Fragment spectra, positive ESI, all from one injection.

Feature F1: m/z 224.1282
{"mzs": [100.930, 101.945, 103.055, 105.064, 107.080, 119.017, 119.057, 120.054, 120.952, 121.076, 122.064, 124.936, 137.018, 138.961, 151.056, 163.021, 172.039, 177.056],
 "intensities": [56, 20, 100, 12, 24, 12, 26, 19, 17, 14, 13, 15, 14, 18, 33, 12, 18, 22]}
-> Best ion formula, uncertain: C12H18NO3+. Much of the strong signal is not assigned to this ion. It comes off at 0.1 min.

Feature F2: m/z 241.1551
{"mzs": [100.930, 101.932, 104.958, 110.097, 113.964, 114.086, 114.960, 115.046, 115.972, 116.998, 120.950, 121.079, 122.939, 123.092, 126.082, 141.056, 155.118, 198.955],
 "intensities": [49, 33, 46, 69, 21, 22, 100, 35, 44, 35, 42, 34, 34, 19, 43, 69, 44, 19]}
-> Best ion formula, uncertain: C12H21N2O3+. A better scan would help confirm this. Much of the strong signal is not assigned to this ion. It comes off at 0.1 min.

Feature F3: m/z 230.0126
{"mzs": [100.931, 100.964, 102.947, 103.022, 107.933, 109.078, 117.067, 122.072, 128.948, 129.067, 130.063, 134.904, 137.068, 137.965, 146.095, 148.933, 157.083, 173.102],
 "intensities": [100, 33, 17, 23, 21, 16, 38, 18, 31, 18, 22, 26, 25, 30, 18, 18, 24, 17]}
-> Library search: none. No formula scored well. It comes off at 0.2 min.

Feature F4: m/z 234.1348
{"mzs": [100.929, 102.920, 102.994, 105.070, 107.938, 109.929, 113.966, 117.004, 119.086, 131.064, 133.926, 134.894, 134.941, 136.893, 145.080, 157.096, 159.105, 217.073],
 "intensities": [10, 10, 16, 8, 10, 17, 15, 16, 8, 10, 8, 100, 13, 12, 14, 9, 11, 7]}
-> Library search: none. No formula scored well. It comes off at 0.3 min.

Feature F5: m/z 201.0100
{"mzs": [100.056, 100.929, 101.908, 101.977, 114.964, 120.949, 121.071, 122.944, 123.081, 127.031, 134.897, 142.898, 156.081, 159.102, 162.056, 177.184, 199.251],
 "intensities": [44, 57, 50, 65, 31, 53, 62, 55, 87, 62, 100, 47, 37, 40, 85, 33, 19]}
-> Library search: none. No formula scored well. It comes off at 0.4 min.

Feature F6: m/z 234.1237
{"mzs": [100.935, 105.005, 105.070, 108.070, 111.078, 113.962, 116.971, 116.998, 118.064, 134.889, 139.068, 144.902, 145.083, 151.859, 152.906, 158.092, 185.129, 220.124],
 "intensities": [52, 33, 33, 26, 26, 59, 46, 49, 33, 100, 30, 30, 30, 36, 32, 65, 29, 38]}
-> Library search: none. No formula scored well. Small ions: 105.070 C8H9+. It comes off at 0.4 min.

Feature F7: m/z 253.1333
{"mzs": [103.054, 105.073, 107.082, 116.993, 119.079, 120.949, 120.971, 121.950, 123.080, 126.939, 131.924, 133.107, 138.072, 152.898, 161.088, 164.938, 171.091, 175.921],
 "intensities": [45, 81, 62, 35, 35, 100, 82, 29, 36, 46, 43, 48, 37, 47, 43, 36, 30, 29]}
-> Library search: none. No formula scored well. Small ions: 103.054 C8H7+. It comes off at 0.5 min.

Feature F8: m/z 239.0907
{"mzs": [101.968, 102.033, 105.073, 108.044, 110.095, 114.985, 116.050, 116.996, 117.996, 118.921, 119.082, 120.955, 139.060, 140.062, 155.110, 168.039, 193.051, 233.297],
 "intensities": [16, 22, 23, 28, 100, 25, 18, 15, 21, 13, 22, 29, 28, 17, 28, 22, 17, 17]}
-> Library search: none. No formula scored well. Small ions: 119.082 C4H11N2O2+. It comes off at 0.5 min.

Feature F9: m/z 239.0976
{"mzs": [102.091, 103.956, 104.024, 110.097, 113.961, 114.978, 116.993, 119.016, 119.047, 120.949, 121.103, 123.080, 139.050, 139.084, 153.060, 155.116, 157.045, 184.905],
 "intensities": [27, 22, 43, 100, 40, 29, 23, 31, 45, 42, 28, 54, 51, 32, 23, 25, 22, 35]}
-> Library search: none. No formula scored well. Small ions: 110.097 C7H12N+. It comes off at 0.6 min.

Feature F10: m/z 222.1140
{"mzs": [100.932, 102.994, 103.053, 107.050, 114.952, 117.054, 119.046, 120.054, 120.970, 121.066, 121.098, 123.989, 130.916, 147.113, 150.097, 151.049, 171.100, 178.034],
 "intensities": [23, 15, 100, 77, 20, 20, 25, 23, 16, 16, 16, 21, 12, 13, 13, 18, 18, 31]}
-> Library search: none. No formula scored well. Small ions: 147.113 C6H15N2O2+, 117.054 C5H9O3+. It comes off at 0.6 min.

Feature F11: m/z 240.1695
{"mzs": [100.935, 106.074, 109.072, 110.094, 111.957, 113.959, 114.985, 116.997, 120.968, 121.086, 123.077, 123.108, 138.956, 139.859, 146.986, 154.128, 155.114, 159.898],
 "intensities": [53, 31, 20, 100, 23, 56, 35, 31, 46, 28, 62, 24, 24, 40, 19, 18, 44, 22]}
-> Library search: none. No formula scored well. It comes off at 0.6 min.

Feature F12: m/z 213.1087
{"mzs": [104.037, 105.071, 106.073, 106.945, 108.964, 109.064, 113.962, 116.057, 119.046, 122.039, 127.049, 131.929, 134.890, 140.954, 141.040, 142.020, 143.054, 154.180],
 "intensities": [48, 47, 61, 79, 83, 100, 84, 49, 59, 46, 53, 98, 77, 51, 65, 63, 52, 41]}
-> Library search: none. No formula scored well. It comes off at 0.8 min.

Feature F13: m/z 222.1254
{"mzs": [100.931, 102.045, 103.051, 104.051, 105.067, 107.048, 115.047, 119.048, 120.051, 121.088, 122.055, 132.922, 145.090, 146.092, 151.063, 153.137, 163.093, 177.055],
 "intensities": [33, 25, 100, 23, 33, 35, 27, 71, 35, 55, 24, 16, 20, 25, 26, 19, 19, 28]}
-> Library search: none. No formula scored well. Small ions: 146.092 C5H12N3O2+. It comes off at 0.8 min.

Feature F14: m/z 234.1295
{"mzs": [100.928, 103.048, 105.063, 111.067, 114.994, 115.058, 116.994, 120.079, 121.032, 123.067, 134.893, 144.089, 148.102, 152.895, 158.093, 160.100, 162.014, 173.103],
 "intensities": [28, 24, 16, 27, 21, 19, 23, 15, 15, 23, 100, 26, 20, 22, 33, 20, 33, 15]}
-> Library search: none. No formula scored well. Small ions: 158.093 C6H12N3O2+. It comes off at 0.8 min.

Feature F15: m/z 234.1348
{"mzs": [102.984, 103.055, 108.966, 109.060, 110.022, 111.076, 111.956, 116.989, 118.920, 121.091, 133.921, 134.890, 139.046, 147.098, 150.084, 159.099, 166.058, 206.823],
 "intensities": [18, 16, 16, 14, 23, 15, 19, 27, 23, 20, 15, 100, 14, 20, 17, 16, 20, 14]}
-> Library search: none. No formula scored well. It comes off at 0.9 min.

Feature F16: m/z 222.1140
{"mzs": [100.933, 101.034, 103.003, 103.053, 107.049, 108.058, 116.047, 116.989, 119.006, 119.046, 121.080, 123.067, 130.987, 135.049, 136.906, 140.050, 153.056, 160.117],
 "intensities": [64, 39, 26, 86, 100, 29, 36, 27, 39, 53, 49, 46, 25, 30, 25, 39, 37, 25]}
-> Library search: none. No formula scored well. Small ions: 107.049 C7H7O+. It comes off at 1.0 min.

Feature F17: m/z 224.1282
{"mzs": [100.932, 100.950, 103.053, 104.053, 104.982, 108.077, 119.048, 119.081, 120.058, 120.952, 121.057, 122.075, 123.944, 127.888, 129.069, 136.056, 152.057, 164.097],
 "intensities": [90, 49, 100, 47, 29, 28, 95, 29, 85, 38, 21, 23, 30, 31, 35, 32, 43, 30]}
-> Best ion formula, uncertain: C12H18NO3+. Much of the strong signal is not assigned to this ion. It comes off at 1.1 min.

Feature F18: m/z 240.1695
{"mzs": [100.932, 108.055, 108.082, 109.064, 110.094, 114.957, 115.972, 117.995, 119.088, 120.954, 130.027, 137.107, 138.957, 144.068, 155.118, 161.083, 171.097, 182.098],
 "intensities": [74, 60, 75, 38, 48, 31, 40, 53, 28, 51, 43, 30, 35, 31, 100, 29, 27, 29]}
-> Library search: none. No formula scored well. Small ions: 155.118 C8H15N2O+, 108.055 C5H6N3+. It comes off at 1.1 min.

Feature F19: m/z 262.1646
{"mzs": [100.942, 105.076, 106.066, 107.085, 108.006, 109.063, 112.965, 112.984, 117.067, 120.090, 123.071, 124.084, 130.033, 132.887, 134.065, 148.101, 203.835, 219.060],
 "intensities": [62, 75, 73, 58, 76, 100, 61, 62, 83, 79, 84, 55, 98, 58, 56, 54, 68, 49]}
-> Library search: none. No formula scored well. It comes off at 1.1 min.

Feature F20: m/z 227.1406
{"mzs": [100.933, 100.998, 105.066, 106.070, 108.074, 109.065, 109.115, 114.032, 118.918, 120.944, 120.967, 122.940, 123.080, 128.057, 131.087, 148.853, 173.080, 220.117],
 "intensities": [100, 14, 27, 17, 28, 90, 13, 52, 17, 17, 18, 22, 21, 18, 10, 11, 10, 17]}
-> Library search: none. No formula scored well. Small ions: 109.065 C7H9O+, 105.066 C3H9N2O2+. It comes off at 1.2 min.

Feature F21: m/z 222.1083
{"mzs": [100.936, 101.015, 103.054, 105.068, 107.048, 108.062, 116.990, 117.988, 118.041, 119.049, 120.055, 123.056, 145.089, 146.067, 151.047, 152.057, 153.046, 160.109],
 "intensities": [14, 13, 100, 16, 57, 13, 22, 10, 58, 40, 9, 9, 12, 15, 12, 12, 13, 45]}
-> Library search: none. No formula scored well. It comes off at 1.2 min.

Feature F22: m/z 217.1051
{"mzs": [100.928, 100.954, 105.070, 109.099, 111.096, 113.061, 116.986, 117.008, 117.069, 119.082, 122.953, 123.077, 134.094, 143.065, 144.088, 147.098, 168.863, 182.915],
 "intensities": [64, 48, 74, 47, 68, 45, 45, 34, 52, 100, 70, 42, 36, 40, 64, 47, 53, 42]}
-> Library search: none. No formula scored well. Small ions: 105.070 C8H9+. It comes off at 1.3 min.

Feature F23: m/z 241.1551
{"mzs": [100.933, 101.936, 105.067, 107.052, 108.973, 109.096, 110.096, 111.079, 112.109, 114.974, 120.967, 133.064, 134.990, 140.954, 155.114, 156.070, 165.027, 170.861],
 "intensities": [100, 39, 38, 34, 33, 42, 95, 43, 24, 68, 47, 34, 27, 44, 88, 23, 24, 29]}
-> Best ion formula, uncertain: C12H21N2O3+. A better scan would help confirm this. Much of the strong signal is not assigned to this ion. It comes off at 1.3 min.

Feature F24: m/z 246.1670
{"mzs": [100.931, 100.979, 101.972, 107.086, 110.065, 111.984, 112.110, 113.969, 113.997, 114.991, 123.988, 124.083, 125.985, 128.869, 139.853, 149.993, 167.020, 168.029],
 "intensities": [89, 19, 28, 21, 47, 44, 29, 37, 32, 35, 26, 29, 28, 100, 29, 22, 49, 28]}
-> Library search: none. No formula scored well. It comes off at 1.4 min.

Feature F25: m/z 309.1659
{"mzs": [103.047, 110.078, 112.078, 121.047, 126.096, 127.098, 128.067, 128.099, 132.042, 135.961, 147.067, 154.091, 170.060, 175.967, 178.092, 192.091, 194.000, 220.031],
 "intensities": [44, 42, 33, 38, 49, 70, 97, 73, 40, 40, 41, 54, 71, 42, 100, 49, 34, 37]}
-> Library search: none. No formula scored well. Small ions: 147.067 C7H7N4+, 127.098 C5H11N4+. It comes off at 1.5 min.

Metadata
Listed for the study as a whole: rat, mouse
Instrument: 6530 QTOF/MS
Preparation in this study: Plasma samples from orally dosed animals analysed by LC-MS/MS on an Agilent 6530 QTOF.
Sample: material: plasma; time: 2 h
Title: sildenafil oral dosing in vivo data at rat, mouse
Tags: sildenafil, in vivo, oral dosing, rat, mouse
Accession: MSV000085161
